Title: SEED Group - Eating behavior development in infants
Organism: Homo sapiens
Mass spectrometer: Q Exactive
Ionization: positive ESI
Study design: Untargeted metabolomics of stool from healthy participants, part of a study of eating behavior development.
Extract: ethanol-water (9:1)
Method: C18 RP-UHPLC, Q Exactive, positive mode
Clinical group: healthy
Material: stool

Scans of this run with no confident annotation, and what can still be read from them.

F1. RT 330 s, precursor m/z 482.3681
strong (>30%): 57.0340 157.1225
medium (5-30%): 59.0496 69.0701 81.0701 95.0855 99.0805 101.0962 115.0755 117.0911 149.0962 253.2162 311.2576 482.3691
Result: Likely formula C24H48O8 ([M+NH4]+, ion C24H52NO8+).
Ranked candidates for C24H48O8 [M+NH4]+: C=CCOCC(C)OCC(C)OCC(C)OCC(C)OCC(C)OCC(C)OCC(C)O (in silico), p=0.10; 1,5,9,13,17,21,25,29-octaoxacyclodotriacontane, C1COCCCOCCCOCCCOCCCOCCCOCCCOCCCOC1, p=0.08; none of these, p=0.82
Peaks: 57.0340 C3H5O+; 59.0496 C3H7O+; 69.0701 C5H9+; 81.0701 C6H9+; 95.0855 C7H11+; 99.0805 C6H11O+; 101.0962 C6H13O+; 115.0755 C6H11O2+; 117.0911 C6H13O2+; 149.0962 C10H13O+; 157.1225 C9H17O2+; 253.2162 C16H29O2+; 482.3691 precursor

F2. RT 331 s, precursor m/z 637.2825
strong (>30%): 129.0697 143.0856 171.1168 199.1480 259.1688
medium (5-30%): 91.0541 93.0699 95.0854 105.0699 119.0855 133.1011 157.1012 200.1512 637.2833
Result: Best ion formula, uncertain: C30H46NaO13+.
Peaks: 91.0541 C7H7+; 93.0699 C7H9+; 95.0854 C7H11+; 105.0699 C8H9+; 119.0855 C9H11+; 129.0697 C10H9+; 143.0856 C11H11+; 157.1012 C12H13+; 171.1168 C13H15+; 199.1480 C15H19+; 259.1688 C17H23O2+; 637.2833 precursor

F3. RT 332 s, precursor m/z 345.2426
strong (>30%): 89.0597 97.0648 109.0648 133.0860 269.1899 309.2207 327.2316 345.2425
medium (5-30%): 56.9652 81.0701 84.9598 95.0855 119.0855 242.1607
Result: Likely formula C22H32O3 ([M+H]+, ion C22H33O3+).
Ranked candidates for C22H32O3 [M+H]+: CC(O)(C=O)C1CCC2C3CCC4=CC(=O)CCC4(C)C3CCC21C, p=0.06; 3-oxo-23,24-bisnor-4-cholenoate, CC(C(=O)O)C1CCC2C3CCC4=CC(=O)CCC4(C)C3CCC12C, p=0.05; CC(C=O)C1CCC2C3C(O)CC4=CC(=O)CCC4(C)C3CCC12C, p=0.05; CC(C=O)C1CCC2C3CCC4=CC(=O)CCC4(C)C3C(O)CC12C, p=0.04; CC(C=O)C1CCC2C3CCC4=CC(=O)CCC4(C)C3(O)CCC12C (in silico), p=0.04; none of these, p=0.76
Peaks: 81.0701 C6H9+; 95.0855 C7H11+; 97.0648 C6H9O+; 109.0648 C7H9O+; 119.0855 C9H11+; 269.1899 C19H25O+ (loss of C3H8O2); 309.2207 C22H29O+ (loss of 2 H2O); 327.2316 C22H31O2+ (loss of H2O); 345.2425 precursor

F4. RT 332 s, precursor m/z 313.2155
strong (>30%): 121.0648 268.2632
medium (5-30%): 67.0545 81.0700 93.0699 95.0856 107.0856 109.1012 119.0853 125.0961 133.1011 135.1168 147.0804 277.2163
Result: Small ions: 135.1168 C10H15+, 119.0853 C9H11+, 109.1012 C8H13+, 107.0856 C8H11+, 95.0856 C7H11+, 93.0699 C7H9+, 81.0700 C6H9+, 67.0545 C5H7+.

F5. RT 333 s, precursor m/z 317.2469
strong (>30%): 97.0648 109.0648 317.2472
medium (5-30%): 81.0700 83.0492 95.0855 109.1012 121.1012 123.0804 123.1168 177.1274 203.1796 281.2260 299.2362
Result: Tentatively 20-hydroxypregn-4-en-3-one, CC(O)C1CCC2C3CCC4=CC(=O)CCC4(C)C3CCC12C (C21H32O2, [M+H]+).
Ranked candidates for C21H32O2 [M+H]+: 20-hydroxypregn-4-en-3-one, CC(O)C1CCC2C3CCC4=CC(=O)CCC4(C)C3CCC12C, p=0.56; Calusterone, CC1CC2=CC(=O)CCC2(C)C2CCC3(C)C(CCC3(C)O)C12, p=0.07; CC1CC2=CC(=O)CCC2(C)C2CCC3(C)C(O)CCC3C12C, p=0.04; none of these, p=0.33
Peaks: 81.0700 C6H9+; 83.0492 C5H7O+; 95.0855 C7H11+; 97.0648 C6H9O+; 109.0648 C7H9O+; 109.1012 C8H13+; 121.1012 C9H13+; 123.0804 C8H11O+; 123.1168 C9H15+; 177.1274 C12H17O+; 203.1796 C15H23+; 281.2260 C21H29+ (loss of 2 H2O); 299.2362 C21H31O+ (loss of H2O); 317.2472 precursor

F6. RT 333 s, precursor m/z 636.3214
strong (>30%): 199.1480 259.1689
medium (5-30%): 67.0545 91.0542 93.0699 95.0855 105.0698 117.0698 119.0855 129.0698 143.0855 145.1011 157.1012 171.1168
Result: Formula candidates: C29H50NO14+ (score 0.40, explains 96%). Small ions: 171.1168 C13H15+, 157.1012 C12H13+, 145.1011 C11H13+, 143.0855 C11H11+, 129.0698 C10H9+, 119.0855 C9H11+, 117.0698 C9H9+, 105.0698 C8H9+, 95.0855 C7H11+, 93.0699 C7H9+, 91.0542 C7H7+, 67.0545 C5H7+.

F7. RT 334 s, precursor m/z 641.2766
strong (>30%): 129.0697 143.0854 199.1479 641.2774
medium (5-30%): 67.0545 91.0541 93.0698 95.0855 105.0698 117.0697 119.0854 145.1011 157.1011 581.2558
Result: Formula candidates: C26H45N2O16+ (score 0.21, explains 100%); C31H45O14+ (score 0.10, explains 96%). Neutral losses: C2H4O2 to 581.2558. Small ions: 157.1011 C12H13+, 145.1011 C11H13+, 143.0854 C11H11+, 129.0697 C10H9+, 119.0854 C9H11+, 117.0697 C9H9+, 105.0698 C8H9+, 95.0855 C7H11+, 93.0698 C7H9+, 91.0541 C7H7+, 67.0545 C5H7+. Often a marker: 91.0541 (benzyl or tropylium); isomers are possible.

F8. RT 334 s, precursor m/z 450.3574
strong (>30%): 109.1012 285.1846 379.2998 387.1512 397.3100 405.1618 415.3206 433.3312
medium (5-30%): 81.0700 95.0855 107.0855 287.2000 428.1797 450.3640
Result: Likely formula C27H44O4 ([M+NH4]+, ion C27H48NO4+).
Ranked candidates for C27H44O4 [M+NH4]+: Calcitetrol, C=C1C(=CC=C2CCCC3(C)C2CCC3C(C)CCC(O)C(C)(C)O)CC(O)CC1O, p=0.14; CC(C)=CCCC(CO)C1CCC2C3=CC(O)C4(O)CC(O)CCC4(C)C3CCC21C, p=0.05; 2,22-dideoxyecdysone, CC(CCCC(C)(C)O)C1CCC2(O)C3=CC(=O)C4CC(O)CCC4(C)C3CCC12C, p=0.04; 1-alpha-25,26-dihydroxy-vitamin D3, C=C1C(=CC=C2CCCC3(C)C2CCC3C(C)CCCC(C)(O)CO)CC(O)CC1O, p=0.03; none of these, p=0.74
Peaks: 81.0700 C6H9+; 95.0855 C7H11+; 107.0855 C8H11+; 109.1012 C8H13+; 379.2998 C27H39O+ (loss of H9NO3); 397.3100 C27H41O2+ (loss of 2 H2O + NH3); 415.3206 C27H43O3+ (loss of H2O + NH3); 433.3312 C27H45O4+ (loss of NH3)

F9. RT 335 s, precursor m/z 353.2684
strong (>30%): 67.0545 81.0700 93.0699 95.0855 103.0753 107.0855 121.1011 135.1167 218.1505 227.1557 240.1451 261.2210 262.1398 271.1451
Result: Composition C21H37O4+; not identified further.
Peaks: 67.0545 C5H7+; 81.0700 C6H9+; 93.0699 C7H9+; 95.0855 C7H11+; 103.0753 C5H11O2+; 107.0855 C8H11+; 121.1011 C9H13+; 135.1167 C10H15+; 261.2210 C18H29O+ (loss of C3H8O3)

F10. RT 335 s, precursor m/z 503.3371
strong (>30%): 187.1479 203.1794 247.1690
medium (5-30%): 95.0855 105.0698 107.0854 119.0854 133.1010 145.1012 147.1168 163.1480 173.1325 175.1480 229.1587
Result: Tentatively Medicagenic acid, CC1(C)CCC2(C(=O)O)CCC3(C)C(=CCC4C5(C)CC(O)C(O)C(C)(C(=O)O)C5CCC43C)C2C1 (C30H46O6, [M+H]+). Likely class: Prenol lipids.
Ranked candidates for C30H46O6 [M+H]+: Medicagenic acid, CC1(C)CCC2(C(=O)O)CCC3(C)C(=CCC4C5(C)CC(O)C(O)C(C)(C(=O)O)C5CCC43C)C2C1, p=0.69; none of these, p=0.31
Peaks: 95.0855 C7H11+; 105.0698 C8H9+; 107.0854 C8H11+; 119.0854 C9H11+; 145.1012 C11H13+; 147.1168 C11H15+; 163.1480 C12H19+; 173.1325 C13H17+; 175.1480 C13H19+; 187.1479 C14H19+; 203.1794 C15H23+; 229.1587 C16H21O+; 247.1690 C16H23O2+

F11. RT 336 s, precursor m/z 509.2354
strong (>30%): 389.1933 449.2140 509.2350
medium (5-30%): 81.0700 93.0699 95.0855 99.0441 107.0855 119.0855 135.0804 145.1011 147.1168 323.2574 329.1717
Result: Likely formula C24H38O10 ([M+Na]+, ion C24H38NaO10+).
Peaks: 81.0700 C6H9+; 93.0699 C7H9+; 95.0855 C7H11+; 99.0441 C5H7O2+; 107.0855 C8H11+; 119.0855 C9H11+; 135.0804 C9H11O+; 145.1011 C11H13+; 147.1168 C11H15+; 329.1717 C18H26NaO4+; 389.1933 C20H30NaO6+; 449.2140 C22H34NaO8+ (loss of C2H4O2); 509.2350 precursor

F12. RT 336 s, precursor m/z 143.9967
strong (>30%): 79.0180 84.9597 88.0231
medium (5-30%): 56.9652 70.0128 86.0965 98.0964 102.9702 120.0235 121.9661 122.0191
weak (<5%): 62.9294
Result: Small ions: 79.0180 C5H3O+.

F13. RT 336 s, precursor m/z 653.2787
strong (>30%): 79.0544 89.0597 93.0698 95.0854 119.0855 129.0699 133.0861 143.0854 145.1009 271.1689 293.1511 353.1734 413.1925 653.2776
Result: Small ions: 145.1009 C11H13+, 143.0854 C11H11+, 129.0699 C10H9+, 119.0855 C9H11+, 95.0854 C7H11+, 93.0698 C7H9+, 89.0597 C4H9O2+, 79.0544 C6H7+. Often a marker: 89.0597 (polyethylene glycol unit); isomers are possible.

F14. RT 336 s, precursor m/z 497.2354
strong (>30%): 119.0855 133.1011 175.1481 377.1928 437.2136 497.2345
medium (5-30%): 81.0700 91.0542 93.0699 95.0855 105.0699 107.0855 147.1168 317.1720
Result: Neutral losses: C2H4O2 to 437.2136, C6H12O6 to 317.1720. Small ions: 147.1168 C11H15+, 119.0855 C9H11+, 107.0855 C8H11+, 105.0699 C8H9+, 95.0855 C7H11+, 93.0699 C7H9+, 91.0542 C7H7+, 81.0700 C6H9+. Often a marker: 91.0542 (benzyl or tropylium); isomers are possible.

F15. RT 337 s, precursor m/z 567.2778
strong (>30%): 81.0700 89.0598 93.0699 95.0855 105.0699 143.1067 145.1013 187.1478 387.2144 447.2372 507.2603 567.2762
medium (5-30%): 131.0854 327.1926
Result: Likely formula C27H44O11 ([M+Na]+, ion C27H44NaO11+). This ion alone may not settle the call.
Peaks: 81.0700 C6H9+; 89.0598 C4H9O2+; 93.0699 C7H9+; 95.0855 C7H11+; 105.0699 C8H9+; 131.0854 C10H11+; 143.1067 C8H15O2+; 145.1013 C11H13+; 187.1478 C14H19+; 327.1926 C19H28NaO3+; 387.2144 C21H32NaO5+; 507.2603 C27H39O9+ (loss of H5NaO2); 567.2762 precursor
